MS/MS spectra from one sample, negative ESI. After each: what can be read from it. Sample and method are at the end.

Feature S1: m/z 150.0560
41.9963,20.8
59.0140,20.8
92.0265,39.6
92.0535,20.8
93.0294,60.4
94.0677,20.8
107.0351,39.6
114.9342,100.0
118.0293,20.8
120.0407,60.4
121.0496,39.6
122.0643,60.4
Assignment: Likely formula C8H9NO2 ([M-H]-, ion C8H8NO2-). Some main peaks are unassigned, so the spectrum may be mixed. RT = 93 s

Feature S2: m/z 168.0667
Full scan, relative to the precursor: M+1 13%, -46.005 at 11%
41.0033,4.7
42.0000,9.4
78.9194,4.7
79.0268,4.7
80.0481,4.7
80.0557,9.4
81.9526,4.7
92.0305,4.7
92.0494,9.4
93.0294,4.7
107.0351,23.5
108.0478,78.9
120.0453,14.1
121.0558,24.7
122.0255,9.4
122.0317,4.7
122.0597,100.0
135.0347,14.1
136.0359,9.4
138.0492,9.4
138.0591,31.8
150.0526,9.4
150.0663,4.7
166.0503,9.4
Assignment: Ion formula probably C8H10NO3-. This ion alone may not settle the call. RT = 94 s

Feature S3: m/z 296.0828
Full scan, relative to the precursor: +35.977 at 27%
107.0380,5.5
108.0434,2.9
134.0470,100.0 <C5H4N5->
Assignment: [M-H]- of C11H15N5O3S; best candidate, uncertain: 5'-methylthioadenosine, CSCC1OC(n2cnc3c(N)ncnc32)C(O)C1O. RT = 94 s.
Candidates for C11H15N5O3S [M-H]-, with the chance of each: 5'-methylthioadenosine, CSCC1OC(n2cnc3c(N)ncnc32)C(O)C1O: 0.52 | none of these: 0.48

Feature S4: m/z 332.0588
59.0129,14.3 <C2H3O2->
80.9230,14.3
88.0033,14.3 <C2H2NO3->
94.9241,14.3
107.0351,14.3 <C4H3N4->
129.0481,42.8
132.0470,14.3
133.0403,14.3 <C7H5N2O->
134.0454,100.0
180.0342,71.4
200.0348,14.3 <C6H7ClN5O->
296.0779,14.3
Assignment: Likely 5'-methylthioadenosine, CSCC1OC(n2cnc3c(N)ncnc32)C(O)C1O (C11H15N5O3S, [M+Cl]-). RT = 94 s.
Candidates for C11H15N5O3S [M+Cl]-, with the chance of each: 5'-methylthioadenosine, CSCC1OC(n2cnc3c(N)ncnc32)C(O)C1O: 0.71 | none of these: 0.29

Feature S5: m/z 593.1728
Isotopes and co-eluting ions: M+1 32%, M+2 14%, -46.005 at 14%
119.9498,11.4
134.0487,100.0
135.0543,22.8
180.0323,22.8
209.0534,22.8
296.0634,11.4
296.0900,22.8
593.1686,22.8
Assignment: Ion formula probably C22H29N10O6S2-. This ion alone may not settle the call. RT = 94 s

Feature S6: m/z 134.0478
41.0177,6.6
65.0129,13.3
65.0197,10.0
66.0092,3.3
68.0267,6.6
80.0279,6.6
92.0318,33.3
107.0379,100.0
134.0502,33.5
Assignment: Composition C5H4N5-; not identified further. A better scan would help confirm this. Some main peaks are unassigned, so the spectrum may be mixed. RT = 94 s

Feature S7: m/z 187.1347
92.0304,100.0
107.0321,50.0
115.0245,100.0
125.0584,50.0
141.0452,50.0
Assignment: Ion formula probably C10H19O3-. Some main peaks are unassigned, so the spectrum may be mixed. The spectrum may be mixed. RT = 94 s

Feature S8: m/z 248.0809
61.9888,10.2
65.0140,5.1 <C3HN2->
78.9194,20.3
79.9563,10.2
80.9103,5.1
80.9672,10.2
91.0236,5.1
107.0321,15.3
116.0016,10.2
120.8950,5.1
134.0486,100.0
138.0541,5.1
150.0576,5.1
166.0501,5.1 <C8H8NO3->
184.0056,25.4
Assignment: Ion formula probably C10H10N5O3-. A better scan would help confirm this. RT = 94 s

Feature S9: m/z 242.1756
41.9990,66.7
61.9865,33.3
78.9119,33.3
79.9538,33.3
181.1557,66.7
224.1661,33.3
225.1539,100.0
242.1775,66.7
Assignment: Composition C13H24NO3-; not identified further. Some main peaks are unassigned, so the spectrum may be mixed. RT = 95 s

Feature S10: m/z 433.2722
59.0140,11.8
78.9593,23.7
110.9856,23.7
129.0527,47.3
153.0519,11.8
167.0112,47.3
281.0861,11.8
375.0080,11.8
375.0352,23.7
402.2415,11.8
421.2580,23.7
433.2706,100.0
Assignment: Ion formula probably C22H42O6P-. A better scan would help confirm this. The spectrum may be mixed. RT = 95 s

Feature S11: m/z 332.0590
59.0151,33.3 <C2H3O2->
61.9799,33.3 <CHClN->
107.0408,33.3
115.0456,33.3
116.0682,33.3
129.0527,66.7
134.0518,100.0
168.0697,33.3
180.0285,100.0
191.0032,33.3
200.0466,33.3
200.0804,33.3
Assignment: [M+Cl]- of C11H15N5O3S; a weak lead is 5'-methylthioadenosine, CSCC1OC(n2cnc3c(N)ncnc32)C(O)C1O or something close to it. RT = 96 s.
Candidates for C11H15N5O3S [M+Cl]-, with the chance of each: 5'-methylthioadenosine, CSCC1OC(n2cnc3c(N)ncnc32)C(O)C1O: 0.47 | CSC1C(O)C(CO)OC1n1cnc2c(N)ncnc21: 0.04 | CC1(n2cnc3c(N)ncnc32)OC(CO)C(O)C1S: 0.03 | none of these: 0.46

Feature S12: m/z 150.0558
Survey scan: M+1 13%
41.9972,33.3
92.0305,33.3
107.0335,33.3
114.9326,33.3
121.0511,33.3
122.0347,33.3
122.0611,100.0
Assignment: Likely formula C8H9NO2 ([M-H]-, ion C8H8NO2-). Some main peaks are unassigned, so the spectrum may be mixed. RT = 97 s

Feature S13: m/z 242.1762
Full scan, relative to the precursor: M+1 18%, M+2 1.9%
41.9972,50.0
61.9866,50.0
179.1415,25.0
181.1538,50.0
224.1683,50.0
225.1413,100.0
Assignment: Composition C13H24NO3-; not identified further. A better scan would help confirm this. Some main peaks are unassigned, so the spectrum may be mixed. RT = 97 s

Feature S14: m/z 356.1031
59.0129,14.6 <C2H3O2->
134.0486,100.0
Assignment: Likely 5'-methylthioadenosine, CSCC1OC(n2cnc3c(N)ncnc32)C(O)C1O (C11H15N5O3S, [M+CH3COO]-). RT = 97 s.
Candidates for C11H15N5O3S [M+CH3COO]-, with the chance of each: 5'-methylthioadenosine, CSCC1OC(n2cnc3c(N)ncnc32)C(O)C1O: 0.81 | none of these: 0.19

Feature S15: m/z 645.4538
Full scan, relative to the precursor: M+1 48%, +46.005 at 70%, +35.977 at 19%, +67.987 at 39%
78.9618,100.0
115.0395,100.0 <C5H7O3->
152.9945,100.0 <C3H6O5P->
171.1017,100.0 <C9H15O3->
241.0811,100.0
Assignment: Composition C35H66O8P-; not identified further. Likely class: Glycerophospholipids. A better scan would help confirm this. RT = 99 s

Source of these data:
Organism: Homo sapiens
Instrument: ABI Sciex 6600 TripleTOF
Preparation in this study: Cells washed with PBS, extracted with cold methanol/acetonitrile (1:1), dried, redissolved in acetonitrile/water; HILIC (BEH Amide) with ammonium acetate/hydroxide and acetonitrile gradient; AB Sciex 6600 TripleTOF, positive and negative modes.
Material: Cultured cells
Genotype: wild type
Strain: PLC/PRF/5 (PLC) hepatocellular carcinoma cell line
Sample: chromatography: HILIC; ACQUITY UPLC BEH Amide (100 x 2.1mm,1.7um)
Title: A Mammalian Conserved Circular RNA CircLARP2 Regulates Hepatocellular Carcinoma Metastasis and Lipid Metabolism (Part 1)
